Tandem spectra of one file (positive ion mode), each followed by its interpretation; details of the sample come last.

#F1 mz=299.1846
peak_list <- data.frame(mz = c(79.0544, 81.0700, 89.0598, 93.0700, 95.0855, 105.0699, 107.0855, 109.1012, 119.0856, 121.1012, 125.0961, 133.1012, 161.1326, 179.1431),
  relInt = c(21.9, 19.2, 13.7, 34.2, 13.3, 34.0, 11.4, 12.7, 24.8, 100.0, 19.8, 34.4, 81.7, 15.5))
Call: Likely formula C16H26O5 ([M+H]+, ion C16H27O5+). Eluted at 4.9 min.
Fragment ions: 79.0544 C6H7+; 81.0700 C6H9+; 89.0598 C4H9O2+; 93.0700 C7H9+; 95.0855 C7H11+; 105.0699 C8H9+; 107.0855 C8H11+; 109.1012 C8H13+; 119.0856 C9H11+; 121.1012 C9H13+; 125.0961 C8H13O+; 161.1326 C12H17+; 179.1431 C12H19O+

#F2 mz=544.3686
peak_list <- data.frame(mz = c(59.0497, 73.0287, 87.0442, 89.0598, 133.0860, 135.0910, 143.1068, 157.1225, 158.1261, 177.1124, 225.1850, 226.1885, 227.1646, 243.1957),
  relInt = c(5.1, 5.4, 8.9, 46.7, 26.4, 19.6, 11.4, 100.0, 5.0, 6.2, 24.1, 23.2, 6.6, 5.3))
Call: Tentatively CCCCCCC(=O)OCCOCCOCCOCCOCCOCCOCCOCCOCCO (C25H50O11, [M+NH4]+). Eluted at 4.9 min.
Ranked candidates for C25H50O11 [M+NH4]+: CCCCCCC(=O)OCCOCCOCCOCCOCCOCCOCCOCCOCCO, p=0.62; not listed, p=0.38
Fragment ions: 59.0497 C3H7O+; 73.0287 C3H5O2+; 87.0442 C4H7O2+; 89.0598 C4H9O2+; 143.1068 C8H15O2+; 157.1225 C9H17O2+; 177.1124 C8H17O4+; 225.1850 C14H25O2+; 227.1646 C13H23O3+; 243.1957 C14H27O3+

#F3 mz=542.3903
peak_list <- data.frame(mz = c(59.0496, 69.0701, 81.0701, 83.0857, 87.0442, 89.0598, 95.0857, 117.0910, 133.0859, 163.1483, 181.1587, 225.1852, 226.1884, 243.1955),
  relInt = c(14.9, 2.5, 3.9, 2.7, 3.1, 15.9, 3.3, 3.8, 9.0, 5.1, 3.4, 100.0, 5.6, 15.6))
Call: Likely formula C26H52O10 ([M+NH4]+, ion C26H56NO10+). Eluted at 4.9 min.
Fragment ions: 59.0496 C3H7O+; 89.0598 C4H9O2+; 163.1483 C12H19+; 225.1852 C14H25O2+; 243.1955 C14H27O3+

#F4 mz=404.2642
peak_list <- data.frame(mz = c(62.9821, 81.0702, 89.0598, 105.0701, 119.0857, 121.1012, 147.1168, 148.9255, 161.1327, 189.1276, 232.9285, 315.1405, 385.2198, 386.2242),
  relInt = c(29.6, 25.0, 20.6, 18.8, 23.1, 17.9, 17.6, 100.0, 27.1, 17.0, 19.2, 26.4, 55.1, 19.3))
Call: Best ion formula, uncertain: C20H38NO7+. This scan alone may not settle the call. Eluted at 4.9 min.

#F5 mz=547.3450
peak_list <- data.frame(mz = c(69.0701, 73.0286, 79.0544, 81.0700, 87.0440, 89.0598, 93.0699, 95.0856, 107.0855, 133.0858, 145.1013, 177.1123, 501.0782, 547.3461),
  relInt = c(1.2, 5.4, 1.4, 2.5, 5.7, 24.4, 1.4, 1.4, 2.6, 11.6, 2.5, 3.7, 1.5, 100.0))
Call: Likely formula C26H52O10 ([M+Na]+, ion C26H52NaO10+). Another ion of the same compound would help confirm this. Eluted at 4.9 min.
Fragment ions: 69.0701 C5H9+; 73.0286 C3H5O2+; 79.0544 C6H7+; 81.0700 C6H9+; 87.0440 C4H7O2+; 89.0598 C4H9O2+; 93.0699 C7H9+; 95.0856 C7H11+; 107.0855 C8H11+; 145.1013 C11H13+; 177.1123 C8H17O4+; 547.3461 C26H52NaO10+ precursor

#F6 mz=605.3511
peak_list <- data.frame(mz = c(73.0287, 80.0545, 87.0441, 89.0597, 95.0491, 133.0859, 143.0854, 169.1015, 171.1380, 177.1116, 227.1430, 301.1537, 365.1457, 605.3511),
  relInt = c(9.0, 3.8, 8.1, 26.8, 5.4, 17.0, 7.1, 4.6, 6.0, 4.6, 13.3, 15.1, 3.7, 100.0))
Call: Low-mass fragments fit 171.1380 C10H19O2+, 169.1015 C13H13+, 143.0854 C11H11+, 95.0491 C6H7O+, 89.0597 C4H9O2+, 87.0441 C4H7O2+, 73.0287 C3H5O2+. Possible markers: 89.0597 (polyethylene glycol unit). Formula: undetermined. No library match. Eluted at 4.9 min.

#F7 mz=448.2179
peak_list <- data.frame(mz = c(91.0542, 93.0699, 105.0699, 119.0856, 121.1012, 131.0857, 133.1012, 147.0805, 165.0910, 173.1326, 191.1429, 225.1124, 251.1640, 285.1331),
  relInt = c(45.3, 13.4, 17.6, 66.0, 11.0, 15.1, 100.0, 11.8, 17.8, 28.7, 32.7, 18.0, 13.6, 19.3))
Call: Likely formula C20H30O10 ([M+NH4]+, ion C20H34NO10+). Eluted at 4.9 min.
Ranked candidates for C20H30O10 [M+NH4]+: CC(=O)OC(C)CC(CC(CC1CC(OC(C)=O)CC(=O)O1)OC(C)=O)OC(C)=O, p=0.29; CC(=O)OCC1C(COC(C)=O)C(COC(C)=O)C(COC(C)=O)C1COC(C)=O, p=0.03; not listed, p=0.68
Fragment ions: 91.0542 C7H7+; 93.0699 C7H9+; 105.0699 C8H9+; 119.0856 C9H11+; 121.1012 C9H13+; 131.0857 C10H11+; 147.0805 C10H11O+; 165.0910 C10H13O2+; 173.1326 C13H17+; 191.1429 C13H19O+; 225.1124 C12H17O4+; 251.1640 C15H23O3+; 285.1331 C14H21O6+

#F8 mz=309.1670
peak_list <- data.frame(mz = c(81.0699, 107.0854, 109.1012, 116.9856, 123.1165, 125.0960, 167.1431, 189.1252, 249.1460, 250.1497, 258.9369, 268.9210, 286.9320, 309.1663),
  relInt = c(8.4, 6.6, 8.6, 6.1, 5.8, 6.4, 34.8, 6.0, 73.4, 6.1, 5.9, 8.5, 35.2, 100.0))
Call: Best ion formula, uncertain: C15H26NaO5+. This scan alone may not settle the call. Eluted at 4.9 min.
Fragment ions: 81.0699 C6H9+; 107.0854 C8H11+; 109.1012 C8H13+; 123.1165 C9H15+; 125.0960 C8H13O+; 167.1431 C11H19O+; 189.1252 C11H18NaO+; 249.1460 C13H22NaO3+ (loss of C2H4O2); 309.1663 C15H26NaO5+ precursor

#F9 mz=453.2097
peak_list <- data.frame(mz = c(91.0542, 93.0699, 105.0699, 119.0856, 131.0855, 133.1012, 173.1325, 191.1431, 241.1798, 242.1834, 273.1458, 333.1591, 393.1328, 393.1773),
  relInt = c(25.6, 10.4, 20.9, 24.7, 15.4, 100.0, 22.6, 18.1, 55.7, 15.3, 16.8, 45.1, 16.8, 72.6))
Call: Likely formula C21H34O9 ([M+Na]+, ion C21H34NaO9+). This scan alone may not settle the call. Eluted at 4.9 min.
Fragment ions: 91.0542 C7H7+; 93.0699 C7H9+; 105.0699 C8H9+; 119.0856 C9H11+; 131.0855 C10H11+; 173.1325 C13H17+; 191.1431 C13H19O+; 241.1798 C14H25O3+; 273.1458 C15H22NaO3+

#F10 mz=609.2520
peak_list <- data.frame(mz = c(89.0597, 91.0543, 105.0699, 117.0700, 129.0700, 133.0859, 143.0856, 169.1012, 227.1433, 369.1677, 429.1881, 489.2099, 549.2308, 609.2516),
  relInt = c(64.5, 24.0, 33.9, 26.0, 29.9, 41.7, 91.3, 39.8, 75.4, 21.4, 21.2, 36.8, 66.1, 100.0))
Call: Likely formula C28H42O13 ([M+Na]+, ion C28H42NaO13+). Eluted at 4.9 min.
Fragment ions: 89.0597 C4H9O2+; 91.0543 C7H7+; 105.0699 C8H9+; 117.0700 C9H9+; 129.0700 C10H9+; 143.0856 C11H11+; 169.1012 C13H13+; 227.1433 C16H19O+; 369.1677 C20H26NaO5+; 429.1881 C22H30NaO7+; 549.2308 C26H38NaO11+ (loss of C2H4O2); 609.2516 C28H42NaO13+ precursor

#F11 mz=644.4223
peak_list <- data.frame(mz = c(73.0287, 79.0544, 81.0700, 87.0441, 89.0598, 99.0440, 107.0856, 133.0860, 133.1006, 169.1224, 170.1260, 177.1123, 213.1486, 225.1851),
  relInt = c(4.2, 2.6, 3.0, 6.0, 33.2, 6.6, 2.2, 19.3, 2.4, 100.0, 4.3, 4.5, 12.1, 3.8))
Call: Likely formula C30H58O13 ([M+NH4]+, ion C30H62NO13+). Eluted at 4.9 min.
Fragment ions: 73.0287 C3H5O2+; 87.0441 C4H7O2+; 89.0598 C4H9O2+; 99.0440 C5H7O2+; 169.1224 C10H17O2+; 177.1123 C8H17O4+; 213.1486 C12H21O3+

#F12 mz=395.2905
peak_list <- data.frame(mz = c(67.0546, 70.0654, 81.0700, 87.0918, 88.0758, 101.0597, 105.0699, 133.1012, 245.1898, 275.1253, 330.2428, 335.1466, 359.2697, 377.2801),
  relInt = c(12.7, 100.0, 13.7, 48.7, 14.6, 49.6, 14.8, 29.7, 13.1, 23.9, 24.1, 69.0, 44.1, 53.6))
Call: Likely formula C22H38N2O4 ([M+H]+, ion C22H39N2O4+). Eluted at 4.9 min.
Fragment ions: 67.0546 C5H7+; 70.0654 C4H8N+; 81.0700 C6H9+; 87.0918 C4H11N2+; 88.0758 C4H10NO+; 101.0597 C5H9O2+; 105.0699 C8H9+; 245.1898 C17H25O+; 330.2428 C21H32NO2+ (loss of CH7NO2); 359.2697 C22H35N2O2+ (loss of 2 H2O); 377.2801 C22H37N2O3+ (loss of H2O)

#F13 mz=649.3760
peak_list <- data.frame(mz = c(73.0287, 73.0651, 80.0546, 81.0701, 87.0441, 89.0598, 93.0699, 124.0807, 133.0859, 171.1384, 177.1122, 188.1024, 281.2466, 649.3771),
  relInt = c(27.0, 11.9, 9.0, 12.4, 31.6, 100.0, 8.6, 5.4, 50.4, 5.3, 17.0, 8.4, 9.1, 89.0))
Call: Likely formula C30H58O13 ([M+Na]+, ion C30H58NaO13+). Another ion of the same compound would help confirm this. Eluted at 4.9 min.
Fragment ions: 73.0287 C3H5O2+; 73.0651 C4H9O+; 81.0701 C6H9+; 87.0441 C4H7O2+; 89.0598 C4H9O2+; 93.0699 C7H9+; 171.1384 C10H19O2+; 177.1122 C8H17O4+; 281.2466 C18H33O2+; 649.3771 C30H58NaO13+ precursor

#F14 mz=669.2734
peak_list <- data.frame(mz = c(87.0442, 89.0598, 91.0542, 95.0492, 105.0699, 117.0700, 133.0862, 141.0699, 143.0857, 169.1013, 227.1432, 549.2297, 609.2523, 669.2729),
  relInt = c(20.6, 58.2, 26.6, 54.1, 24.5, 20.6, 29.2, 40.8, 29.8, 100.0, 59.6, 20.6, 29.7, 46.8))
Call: Best ion formula, uncertain: C30H46NaO15+. Another ion of the same compound would help confirm this. Eluted at 4.9 min.
Fragment ions: 87.0442 C4H7O2+; 89.0598 C4H9O2+; 91.0542 C7H7+; 95.0492 C6H7O+; 105.0699 C8H9+; 117.0700 C9H9+; 141.0699 C11H9+; 143.0857 C11H11+; 169.1013 C13H13+; 227.1432 C16H19O+; 549.2297 C26H38NaO11+; 609.2523 C28H42NaO13+ (loss of C2H4O2); 669.2729 C30H46NaO15+ precursor

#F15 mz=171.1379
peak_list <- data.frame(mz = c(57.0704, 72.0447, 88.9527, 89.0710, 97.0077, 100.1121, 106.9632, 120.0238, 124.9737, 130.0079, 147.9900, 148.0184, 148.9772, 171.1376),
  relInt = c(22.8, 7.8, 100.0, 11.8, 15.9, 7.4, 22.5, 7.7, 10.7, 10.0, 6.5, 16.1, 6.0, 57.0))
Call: Ion formula C10H19O2+; adduct and structure open. This scan alone may not settle the call. Some main peaks are unassigned, so the spectrum may be mixed. Eluted at 5.0 min.

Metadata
Sample origin: Homo sapiens
Acquired on: Q Exactive
Study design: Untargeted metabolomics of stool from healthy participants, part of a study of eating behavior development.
Material: stool
Method: C18 RP-UHPLC, Q Exactive, positive mode
Clinical group: healthy
Extract: ethanol-water (9:1)
Project: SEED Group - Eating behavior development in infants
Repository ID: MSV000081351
